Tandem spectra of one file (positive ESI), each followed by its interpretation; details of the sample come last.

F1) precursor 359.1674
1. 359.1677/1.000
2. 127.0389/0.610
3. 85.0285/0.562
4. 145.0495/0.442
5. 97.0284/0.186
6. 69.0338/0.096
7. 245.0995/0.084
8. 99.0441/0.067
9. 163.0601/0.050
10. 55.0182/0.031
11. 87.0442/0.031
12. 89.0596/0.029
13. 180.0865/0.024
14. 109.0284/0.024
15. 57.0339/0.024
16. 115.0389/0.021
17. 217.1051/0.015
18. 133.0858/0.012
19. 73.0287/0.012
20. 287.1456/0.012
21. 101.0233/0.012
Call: Low-mass fragments fit 99.0441 C5H7O2+, 97.0284 C5H5O2+, 87.0442 C4H7O2+, 85.0285 C4H5O2+, 69.0338 C4H5O+, 55.0182 C3H3O+. Observed at 131 s.

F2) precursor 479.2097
1. 479.2094/1.000 (C19H36NaO12+ precursor)
2. 421.2043/0.178 (C17H34NaO10+ (C2H2O2 lost))
3. 407.1892/0.017
4. 349.1829/0.016 (C14H30NaO8+)
5. 422.2088/0.013
6. 275.1102/0.012 (C10H20NaO7+)
7. 89.0599/0.011 (C4H9O2+)
8. 99.0441/0.007
9. 289.1241/0.007
10. 316.9838/0.007
11. 245.1001/0.006
Call: Likely formula C19H36O12 ([M+Na]+, ion C19H36NaO12+). Another ion of the same compound would help confirm this. Estimated probability 0.82. Observed at 122 s.

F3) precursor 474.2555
1. 99.0440/1.000 (C5H7O2+)
2. 89.0597/0.192 (C4H9O2+)
3. 103.0389/0.152 (C4H7O3+)
4. 117.0545/0.147 (C5H9O3+)
5. 133.0858/0.130
6. 73.0286/0.099 (C3H5O2+)
7. 161.0808/0.080 (C7H13O4+)
8. 87.0440/0.068 (C4H7O2+)
9. 216.1231/0.042 (C10H18NO4+)
10. 205.1070/0.039
11. 103.0753/0.038
12. 219.0863/0.035
13. 177.1121/0.034
14. 175.0600/0.030
15. 249.1329/0.026
16. 59.0495/0.025
17. 260.1124/0.025
18. 55.0182/0.024
19. 131.0701/0.023
20. 100.0472/0.022
Call: Likely formula C19H36O12 ([M+NH4]+, ion C19H40NO12+). Estimated probability 0.87. Observed at 121 s.

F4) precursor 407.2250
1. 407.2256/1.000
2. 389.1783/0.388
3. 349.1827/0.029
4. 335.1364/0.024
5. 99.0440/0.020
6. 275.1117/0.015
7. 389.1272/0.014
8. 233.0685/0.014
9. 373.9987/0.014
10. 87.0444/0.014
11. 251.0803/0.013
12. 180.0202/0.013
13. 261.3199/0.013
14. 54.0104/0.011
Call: Composition C17H36NaO9+; not identified further. Another ion of the same compound would help confirm this. Observed at 118 s.

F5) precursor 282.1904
1. 179.1278/1.000 (C8H19O4+)
2. 89.0597/0.567 (C4H9O2+)
3. 117.0910/0.464 (C6H13O2+)
4. 133.0859/0.367
5. 73.0650/0.277 (C4H9O+)
6. 237.1696/0.264 (C11H25O5+ (CH3NO lost))
7. 87.0441/0.252 (C4H7O2+)
8. 104.0706/0.109 (C4H10NO2+)
9. 131.1067/0.079 (C7H15O2+)
10. 69.0701/0.053 (C5H9+)
11. 87.0805/0.037
12. 195.1228/0.035
13. 180.1311/0.033
14. 91.0753/0.032
15. 107.0703/0.030
16. 177.1124/0.028
17. 282.1912/0.024 (C12H28NO6+ precursor)
18. 151.0964/0.023
Call: Ion formula probably C12H28NO6+. Another ion of the same compound would help confirm this. Estimated probability 0.80. Observed at 128 s.

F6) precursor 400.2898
1. 89.0597/1.000 (C4H9O2+)
2. 133.0859/0.663
3. 99.0804/0.482 (C6H11O+)
4. 355.2328/0.472 (C16H35O8+ (C2H7N lost))
5. 87.0441/0.359 (C4H7O2+)
6. 99.0440/0.199 (C5H7O2+)
7. 143.1066/0.168 (C8H15O2+)
8. 81.0700/0.147 (C6H9+)
9. 177.1120/0.114 (C8H17O4+)
10. 73.0286/0.100 (C3H5O2+)
11. 195.1226/0.095 (C8H19O5+)
12. 187.1329/0.086 (C10H19O3+)
13. 337.2215/0.079 (C16H33O7+ (C2H9NO lost))
14. 69.0702/0.062 (C5H9+)
15. 107.0702/0.061 (C4H11O3+)
16. 151.0965/0.058 (C6H15O4+)
17. 117.0546/0.057 (C5H9O3+)
18. 127.0752/0.053 (C7H11O2+)
19. 231.1590/0.043
20. 103.0390/0.041 (C4H7O3+)
21. 131.0703/0.040 (C6H11O3+)
22. 175.0966/0.038
23. 356.2371/0.036
24. 59.0496/0.033
25. 83.0856/0.030
26. 71.0494/0.030
27. 157.0862/0.028
28. 134.0892/0.028
Call: Likely formula C18H38O8 ([M+NH4]+, ion C18H42NO8+). Likely class: Organooxygen compounds. Estimated probability 0.89. Observed at 125 s.

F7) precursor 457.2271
1. 99.0440/1.000 (C5H7O2+)
2. 89.0597/0.181 (C4H9O2+)
3. 73.0286/0.174 (C3H5O2+)
4. 117.0546/0.163 (C5H9O3+)
5. 103.0389/0.130 (C4H7O3+)
6. 87.0441/0.094 (C4H7O2+)
7. 133.0859/0.090
8. 103.0753/0.088 (C5H11O2+)
9. 161.0810/0.079 (C7H13O4+)
10. 59.0496/0.063 (C3H7O+)
11. 139.0389/0.058 (C7H7O3+)
12. 183.0654/0.057 (C9H11O4+)
13. 393.2107/0.031
14. 55.0182/0.028
15. 205.1074/0.028
16. 141.0547/0.027
17. 131.0698/0.025
18. 201.0762/0.022
19. 100.0472/0.021
20. 177.1124/0.021
Call: Likely formula C19H36O12 ([M+H]+, ion C19H37O12+). Likely class: Carboxylic acids and derivatives. Estimated probability 0.85. Observed at 122 s.

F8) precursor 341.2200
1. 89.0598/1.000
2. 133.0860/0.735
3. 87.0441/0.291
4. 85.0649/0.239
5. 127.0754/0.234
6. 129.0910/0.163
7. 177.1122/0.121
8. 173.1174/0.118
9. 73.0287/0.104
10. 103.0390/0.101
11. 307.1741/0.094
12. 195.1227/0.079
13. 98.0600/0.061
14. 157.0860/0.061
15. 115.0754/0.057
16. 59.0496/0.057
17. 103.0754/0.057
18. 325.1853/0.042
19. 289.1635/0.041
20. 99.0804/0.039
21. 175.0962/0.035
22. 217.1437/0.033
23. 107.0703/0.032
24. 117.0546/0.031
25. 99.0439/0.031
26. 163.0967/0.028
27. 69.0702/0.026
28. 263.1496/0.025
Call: Low-mass fragments fit 129.0910 C7H13O2+, 127.0754 C7H11O2+, 115.0754 C6H11O2+, 103.0754 C5H11O2+, 103.0390 C4H7O3+, 98.0600 C5H8NO+, 89.0598 C4H9O2+, 87.0441 C4H7O2+, 85.0649 C5H9O+, 73.0287 C3H5O2+, 59.0496 C3H7O+. Observed at 115 s.

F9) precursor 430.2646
1. 89.0597/1.000 (C4H9O2+)
2. 133.0858/0.713
3. 283.1745/0.574 (C12H27O7+)
4. 175.0964/0.319 (C8H15O4+)
5. 177.1121/0.191 (C8H17O4+)
6. 127.0753/0.169 (C7H11O2+)
7. 87.0440/0.147 (C4H7O2+)
8. 99.0440/0.133 (C5H7O2+)
9. 115.0754/0.087 (C6H11O2+)
10. 117.0546/0.075 (C5H9O3+)
11. 413.2379/0.061 (C18H37O10+ (NH3 lost))
12. 73.0286/0.060 (C3H5O2+)
13. 239.1486/0.049 (C10H23O6+)
14. 103.0389/0.045 (C4H7O3+)
15. 195.1226/0.044 (C8H19O5+)
16. 327.2016/0.041 (C14H31O8+)
17. 122.0811/0.040
18. 103.0753/0.038
19. 90.0629/0.031
20. 284.1774/0.030
21. 134.0891/0.029
22. 131.0702/0.027
23. 221.1385/0.024
Call: Likely formula C18H36O10 ([M+NH4]+, ion C18H40NO10+). Estimated probability 0.89. Observed at 121 s.
Candidates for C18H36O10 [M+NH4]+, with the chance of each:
13% COC(=O)CCOCCOCCOCCOCCOCCOCCOCCO
5% O=CCOCCOCCOCCOCCOCCOCCOCCOCCO (in silico)
82% not listed

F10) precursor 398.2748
1. 89.0597/1.000 (C4H9O2+)
2. 133.0859/0.530
3. 115.0754/0.483 (C6H11O2+)
4. 99.0804/0.351 (C6H11O+)
5. 177.1121/0.141 (C8H17O4+)
6. 87.0441/0.121 (C4H7O2+)
7. 73.0286/0.085 (C3H5O2+)
8. 81.0700/0.077 (C6H9+)
9. 398.2751/0.076 (C18H40NO8+ precursor)
10. 283.1746/0.063 (C12H27O7+)
11. 159.1015/0.049 (C8H15O3+)
12. 69.0702/0.049 (C5H9+)
13. 99.0441/0.049 (C5H7O2+)
14. 143.0702/0.036
15. 125.0597/0.035
16. 117.0909/0.031
17. 143.1066/0.028
18. 117.0546/0.028
19. 59.0496/0.027
20. 131.0702/0.026
21. 239.1485/0.026
22. 57.0340/0.025
23. 73.0649/0.020
Call: Likely formula C18H36O8 ([M+NH4]+, ion C18H40NO8+). Likely class: Organooxygen compounds. Estimated probability 0.89. Observed at 124 s.

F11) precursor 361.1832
1. 361.1834/1.000 (C15H30NaO8+ precursor)
2. 85.0285/0.253 (C4H5O2+)
3. 127.0389/0.237 (C6H7O3+)
4. 145.0495/0.156 (C6H9O4+)
5. 97.0284/0.075 (C5H5O2+)
6. 69.0338/0.045 (C4H5O+)
7. 128.0423/0.030
8. 261.1306/0.028 (C10H22NaO6+)
9. 146.0527/0.025
10. 86.0318/0.023
11. 99.0440/0.021 (C5H7O2+)
12. 163.0601/0.015 (C6H11O5+)
13. 55.0183/0.013 (C3H3O+)
14. 73.0287/0.011 (C3H5O2+)
15. 57.0339/0.011 (C3H5O+)
16. 180.0866/0.010
17. 109.0284/0.010
18. 329.1571/0.010
19. 115.0390/0.008
20. 289.1612/0.008
21. 98.0317/0.006
22. 211.0956/0.006
23. 89.0597/0.005
Call: Ion formula probably C15H30NaO8+. Another ion of the same compound would help confirm this. Estimated probability 0.65. Observed at 129 s.

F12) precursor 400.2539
1. 127.0753/1.000 (C7H11O2+)
2. 99.0440/0.381 (C5H7O2+)
3. 89.0597/0.231 (C4H9O2+)
4. 133.0859/0.160
5. 100.0473/0.132
6. 87.0441/0.078 (C4H7O2+)
7. 73.0286/0.074 (C3H5O2+)
8. 145.0859/0.062 (C7H13O3+)
9. 189.1121/0.059 (C9H17O4+)
10. 99.0804/0.056 (C6H11O+)
11. 103.0389/0.054 (C4H7O3+)
12. 117.0546/0.049 (C5H9O3+)
13. 55.0547/0.045 (C4H7+)
14. 101.0596/0.043 (C5H9O2+)
15. 143.1067/0.040 (C8H15O2+)
16. 365.2171/0.039
17. 383.2274/0.034
18. 83.0492/0.030
19. 81.0700/0.025
20. 128.0786/0.025
21. 233.1383/0.024
22. 55.0183/0.022
23. 73.0650/0.021
Call: Ion formula probably C17H38NO9+. A better scan would help confirm this. Estimated probability 0.60. Observed at 135 s.
Candidates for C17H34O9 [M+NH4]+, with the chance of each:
17% COCCOCCOCCOCCOCCOCCOCCC(=O)OC
83% not listed

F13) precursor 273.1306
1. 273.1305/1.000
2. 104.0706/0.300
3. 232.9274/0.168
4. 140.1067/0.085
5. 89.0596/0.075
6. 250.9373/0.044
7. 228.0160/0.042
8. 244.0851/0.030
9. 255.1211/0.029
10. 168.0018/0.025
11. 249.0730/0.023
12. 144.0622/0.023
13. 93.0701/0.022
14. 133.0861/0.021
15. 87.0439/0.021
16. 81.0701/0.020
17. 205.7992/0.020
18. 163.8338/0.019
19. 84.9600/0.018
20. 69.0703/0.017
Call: Composition C11H22NaO6+; not identified further. Another ion of the same compound would help confirm this. Observed at 114 s.

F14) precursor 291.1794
1. 115.0753/1.000 (C6H11O2+)
2. 73.0287/0.637 (C3H5O2+)
3. 99.0440/0.251 (C5H7O2+)
4. 89.0597/0.107 (C4H9O2+)
5. 87.0441/0.087 (C4H7O2+)
6. 133.0859/0.073
7. 71.0495/0.054 (C4H7O+)
8. 127.0753/0.035
9. 116.0787/0.029
10. 59.0496/0.023
11. 97.0647/0.021
12. 85.0648/0.020
Call: Ion formula probably C14H27O6+. Another ion of the same compound would help confirm this. Estimated probability 0.71. Observed at 118 s.

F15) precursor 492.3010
1. 87.0442/1.000 (C4H7O2+)
2. 89.0598/0.313 (C4H9O2+)
3. 133.0859/0.176
4. 113.0597/0.170 (C6H9O2+)
5. 131.0703/0.115 (C6H11O3+)
6. 175.0965/0.050 (C8H15O4+)
7. 73.0287/0.048 (C3H5O2+)
8. 95.0491/0.046 (C6H7O+)
9. 177.1121/0.045 (C8H17O4+)
10. 157.0861/0.042 (C8H13O3+)
11. 117.0911/0.036
12. 73.0651/0.035
13. 59.0496/0.033
14. 88.0474/0.024
15. 69.0338/0.023
16. 447.3481/0.022
17. 99.0441/0.022
18. 219.1231/0.020
Call: [M+NH4]+ of C20H42O12; a weak lead is OCCOCCOCCOCCOCCOOCCOCCOCCOCCOCCO or something close to it. Likely class: Organooxygen compounds. Estimated probability 0.52. Observed at 115 s.
Candidates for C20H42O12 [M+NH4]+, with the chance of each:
20% OCCOCCOCCOCCOCCOOCCOCCOCCOCCOCCO
80% not listed

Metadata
Source given for the study: environmental samples
MS platform: Q Exactive
Preparation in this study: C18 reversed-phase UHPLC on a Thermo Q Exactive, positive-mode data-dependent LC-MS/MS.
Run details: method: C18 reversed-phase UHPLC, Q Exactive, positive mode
Study: EMP 500 Metabolomics
Accession: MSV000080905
